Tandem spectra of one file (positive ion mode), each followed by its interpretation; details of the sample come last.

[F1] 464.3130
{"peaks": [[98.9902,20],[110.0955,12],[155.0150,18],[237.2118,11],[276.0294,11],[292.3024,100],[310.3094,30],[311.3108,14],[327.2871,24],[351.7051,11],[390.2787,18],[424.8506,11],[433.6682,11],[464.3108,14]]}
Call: Ion formula probably C23H47NO6P+. Eluted at 426 s.

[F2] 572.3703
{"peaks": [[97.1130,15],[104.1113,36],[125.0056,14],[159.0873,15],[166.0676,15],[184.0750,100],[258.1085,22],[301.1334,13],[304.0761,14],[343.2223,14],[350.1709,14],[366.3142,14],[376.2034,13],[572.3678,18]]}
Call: Ion C30H55NO7P+, likely [M+H]+ of C30H54NO7P; structure open. Eluted at 426 s.

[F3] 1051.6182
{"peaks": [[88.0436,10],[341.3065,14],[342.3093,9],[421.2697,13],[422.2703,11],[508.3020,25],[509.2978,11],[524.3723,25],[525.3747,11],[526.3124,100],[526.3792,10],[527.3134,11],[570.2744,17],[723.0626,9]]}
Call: Ion formula probably C48H97N2O18P2+. A better scan would help confirm this. Some main peaks are unassigned, so the spectrum may be mixed. Eluted at 443 s.

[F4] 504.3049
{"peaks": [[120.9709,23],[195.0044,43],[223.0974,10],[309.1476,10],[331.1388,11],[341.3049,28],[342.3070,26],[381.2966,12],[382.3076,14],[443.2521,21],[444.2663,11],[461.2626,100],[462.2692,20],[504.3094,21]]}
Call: Probably LPE 18:0, C23H48NO7P, as [M+Na]+. Estimated probability 0.83. Eluted at 444 s.

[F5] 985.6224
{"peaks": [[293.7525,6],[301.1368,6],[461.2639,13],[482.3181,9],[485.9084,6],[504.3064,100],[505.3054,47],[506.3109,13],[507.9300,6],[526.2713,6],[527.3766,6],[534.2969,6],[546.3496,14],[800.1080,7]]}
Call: Ion formula probably C46H96N2NaO14P2+. A better scan would help confirm this. Estimated probability 0.77. Eluted at 447 s.

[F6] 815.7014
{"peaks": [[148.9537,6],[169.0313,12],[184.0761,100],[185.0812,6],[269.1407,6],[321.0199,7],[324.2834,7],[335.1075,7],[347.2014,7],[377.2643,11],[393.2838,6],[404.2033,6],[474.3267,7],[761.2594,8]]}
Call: Probably SM 42:1;O2, C47H95N2O6P, as [M+H]+. Estimated probability 0.74. Eluted at 491 s.

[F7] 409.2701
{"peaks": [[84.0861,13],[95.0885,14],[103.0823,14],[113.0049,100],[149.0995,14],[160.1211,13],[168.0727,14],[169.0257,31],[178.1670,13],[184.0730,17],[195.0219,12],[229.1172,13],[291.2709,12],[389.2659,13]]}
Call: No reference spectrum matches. No confident formula. Precursor loses HF to 389.2659. Eluted at 492 s.

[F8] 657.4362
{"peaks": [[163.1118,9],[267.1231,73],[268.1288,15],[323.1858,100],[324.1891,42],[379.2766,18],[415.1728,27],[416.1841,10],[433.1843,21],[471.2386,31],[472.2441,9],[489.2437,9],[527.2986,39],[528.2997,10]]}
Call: Tentatively CC(C)(C)c1cc(CCC(=O)OCC(CO)(CO)COC(=O)CCc2cc(C(C)(C)C)c(O)c(C(C)(C)C)c2)cc(C(C)(C)C)c1O (C39H60O8, [M+H]+). Estimated probability 0.61. Eluted at 518 s.
Possible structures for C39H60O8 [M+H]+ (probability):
  CC(C)(C)c1cc(CCC(=O)OCC(CO)(CO)COC(=O)CCc2cc(C(C)(C)C)c(O)c(C(C)(C)C)c2)cc(C(C)(C)C)c1O: 0.61
  CC(C)(C)c1cc(CCC(=O)OCC(C)(COC(=O)CCc2cc(C(C)(C)C)c(O)c(C(C)(C)C)c2)C(O)O)cc(C(C)(C)C)c1O: 0.07
  something else: 0.32

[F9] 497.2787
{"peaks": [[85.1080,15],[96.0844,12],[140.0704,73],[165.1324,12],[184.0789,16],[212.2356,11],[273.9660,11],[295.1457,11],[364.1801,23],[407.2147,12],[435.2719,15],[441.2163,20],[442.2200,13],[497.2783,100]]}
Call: Ion formula probably C28H43NaO4P+. Another ion of the same compound would help confirm this. Eluted at 519 s.

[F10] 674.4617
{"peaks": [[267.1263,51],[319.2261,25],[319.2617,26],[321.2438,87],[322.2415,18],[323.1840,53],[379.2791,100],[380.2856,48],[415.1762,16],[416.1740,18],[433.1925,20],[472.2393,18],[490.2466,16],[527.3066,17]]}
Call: Ion formula C39H64NO8+; adduct and structure open. A better scan would help confirm this. Eluted at 520 s.

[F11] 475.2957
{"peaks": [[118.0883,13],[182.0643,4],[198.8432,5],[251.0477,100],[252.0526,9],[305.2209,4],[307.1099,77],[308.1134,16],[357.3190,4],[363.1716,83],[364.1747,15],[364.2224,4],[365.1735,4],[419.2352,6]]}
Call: Ion formula C28H44O4P+; adduct and structure open. A better scan would help confirm this. Estimated probability 0.93. Eluted at 521 s.
Possible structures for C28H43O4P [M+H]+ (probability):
  CC(C)(C)CC(C)(C)c1ccc(OP(=O)(O)Oc2ccc(C(C)(C)CC(C)(C)C)cc2)cc1: 0.16
  bis(4-tert-butylphenyl) 2-ethylhexyl phosphate, CCCCC(CC)COP(=O)(Oc1ccc(C(C)(C)C)cc1)Oc1ccc(C(C)(C)C)cc1: 0.14
  bis(2,4-ditert-butylphenyl) hydrogen phosphate, CC(C)(C)c1ccc(OP(=O)(O)Oc2ccc(C(C)(C)C)cc2C(C)(C)C)c(C(C)(C)C)c1: 0.06
  bis(4-octylphenyl) hydrogen phosphate, CCCCCCCCc1ccc(OP(=O)(O)Oc2ccc(CCCCCCCC)cc2)cc1: 0.04
  something else: 0.60

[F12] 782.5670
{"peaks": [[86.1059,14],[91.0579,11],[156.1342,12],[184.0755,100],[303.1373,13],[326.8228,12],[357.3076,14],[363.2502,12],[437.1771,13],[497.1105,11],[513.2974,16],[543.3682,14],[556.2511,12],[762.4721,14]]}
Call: Probably PC 36:4, C44H80NO8P, as [M+H]+. Estimated probability 0.74. Eluted at 536 s.

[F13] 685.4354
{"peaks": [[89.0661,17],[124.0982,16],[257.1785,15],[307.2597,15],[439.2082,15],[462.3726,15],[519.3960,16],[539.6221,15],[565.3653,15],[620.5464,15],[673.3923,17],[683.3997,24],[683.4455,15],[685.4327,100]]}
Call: Ion formula probably C42H63NaO4P+. Another ion of the same compound would help confirm this. Eluted at 619 s.

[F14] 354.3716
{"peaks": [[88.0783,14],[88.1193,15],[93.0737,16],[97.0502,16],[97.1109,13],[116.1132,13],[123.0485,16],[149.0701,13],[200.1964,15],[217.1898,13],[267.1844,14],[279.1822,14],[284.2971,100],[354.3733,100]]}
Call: Ion formula probably C23H48NO+. Some main peaks are unassigned, so the spectrum may be mixed. Eluted at 622 s.

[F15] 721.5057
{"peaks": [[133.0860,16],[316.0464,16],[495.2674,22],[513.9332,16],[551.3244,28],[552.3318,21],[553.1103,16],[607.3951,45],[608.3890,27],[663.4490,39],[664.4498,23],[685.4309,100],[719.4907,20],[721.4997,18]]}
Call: Ion formula probably C44H70N2O4P+. Another ion of the same compound would help confirm this. Eluted at 629 s.

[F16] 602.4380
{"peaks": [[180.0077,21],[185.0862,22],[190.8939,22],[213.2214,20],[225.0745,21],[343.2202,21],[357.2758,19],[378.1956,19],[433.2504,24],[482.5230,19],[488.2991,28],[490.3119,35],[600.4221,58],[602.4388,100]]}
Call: Ion formula probably C34H61NNaO6+. A better scan would help confirm this. Eluted at 629 s.

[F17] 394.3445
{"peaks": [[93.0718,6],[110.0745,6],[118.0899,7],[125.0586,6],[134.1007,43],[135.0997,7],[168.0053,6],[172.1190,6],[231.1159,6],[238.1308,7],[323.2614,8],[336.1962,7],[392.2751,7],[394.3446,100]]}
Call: Ion formula C28H44N+; adduct and structure open. A better scan would help confirm this. Eluted at 644 s.

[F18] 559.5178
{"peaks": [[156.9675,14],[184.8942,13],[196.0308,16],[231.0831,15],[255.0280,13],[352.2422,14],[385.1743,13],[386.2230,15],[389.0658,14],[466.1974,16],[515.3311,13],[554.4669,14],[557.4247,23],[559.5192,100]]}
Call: Ion formula probably C34H68N2NaO2+. Another ion of the same compound would help confirm this. Some main peaks are unassigned, so the spectrum may be mixed. Eluted at 653 s.

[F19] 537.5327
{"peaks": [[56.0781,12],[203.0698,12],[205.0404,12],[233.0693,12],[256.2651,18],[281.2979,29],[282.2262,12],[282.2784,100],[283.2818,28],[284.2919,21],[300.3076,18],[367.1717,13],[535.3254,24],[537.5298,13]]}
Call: Ion formula probably C34H69N2O2+. A better scan would help confirm this. Eluted at 663 s.

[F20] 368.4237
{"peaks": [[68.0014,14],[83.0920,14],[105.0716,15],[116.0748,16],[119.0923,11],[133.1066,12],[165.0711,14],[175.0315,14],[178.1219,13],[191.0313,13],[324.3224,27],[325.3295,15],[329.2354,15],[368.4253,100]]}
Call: Ion formula probably C25H54N+. A better scan would help confirm this. Some main peaks are unassigned, so the spectrum may be mixed. Eluted at 665 s.

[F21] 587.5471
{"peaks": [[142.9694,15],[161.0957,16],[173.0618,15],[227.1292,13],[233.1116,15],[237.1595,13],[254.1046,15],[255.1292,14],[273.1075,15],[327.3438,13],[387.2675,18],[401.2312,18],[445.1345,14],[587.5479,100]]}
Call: Ion formula probably C36H72N2NaO2+. Another ion of the same compound would help confirm this. Some main peaks are unassigned, so the spectrum may be mixed. Eluted at 667 s.

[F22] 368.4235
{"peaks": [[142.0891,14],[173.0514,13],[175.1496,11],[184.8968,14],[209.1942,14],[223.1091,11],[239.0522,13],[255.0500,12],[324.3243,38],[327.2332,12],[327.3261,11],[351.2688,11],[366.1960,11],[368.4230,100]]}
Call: Ion formula probably C25H54N+. A better scan would help confirm this. Some main peaks are unassigned, so the spectrum may be mixed. Eluted at 696 s.

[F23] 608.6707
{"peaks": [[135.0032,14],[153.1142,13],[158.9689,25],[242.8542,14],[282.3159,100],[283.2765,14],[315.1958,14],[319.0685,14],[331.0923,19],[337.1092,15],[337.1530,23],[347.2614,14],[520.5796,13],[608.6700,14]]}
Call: Ion formula probably C41H86NO+. A better scan would help confirm this. Some main peaks are unassigned, so the spectrum may be mixed. Eluted at 750 s.

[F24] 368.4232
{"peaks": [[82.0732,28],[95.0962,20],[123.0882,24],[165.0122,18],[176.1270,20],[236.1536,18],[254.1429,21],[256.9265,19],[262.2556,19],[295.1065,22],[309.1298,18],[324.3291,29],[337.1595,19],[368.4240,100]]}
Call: Ion formula probably C25H54N+. A better scan would help confirm this. Some main peaks are unassigned, so the spectrum may be mixed. Eluted at 759 s.

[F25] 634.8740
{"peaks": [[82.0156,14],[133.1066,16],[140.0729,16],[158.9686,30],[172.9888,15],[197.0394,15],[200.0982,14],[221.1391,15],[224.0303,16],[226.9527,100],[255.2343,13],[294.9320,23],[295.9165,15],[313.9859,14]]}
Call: Likely inorganic or metal-containing ion. A better scan would help confirm this. Estimated probability 0.78. Eluted at 793 s.

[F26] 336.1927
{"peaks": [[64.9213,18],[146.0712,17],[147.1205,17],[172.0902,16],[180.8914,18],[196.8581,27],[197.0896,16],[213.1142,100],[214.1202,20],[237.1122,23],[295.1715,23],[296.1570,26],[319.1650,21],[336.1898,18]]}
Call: Ion formula probably C18H22N7+. Some main peaks are unassigned, so the spectrum may be mixed. Eluted at 800 s.

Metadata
Sample origin: Mus musculus
Instrument: maXis
Health: healthy
Extract: ethanol-water (9:1)
Genotype: specific pathogen free
Method: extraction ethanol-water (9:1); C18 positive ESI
Sex: female
Title: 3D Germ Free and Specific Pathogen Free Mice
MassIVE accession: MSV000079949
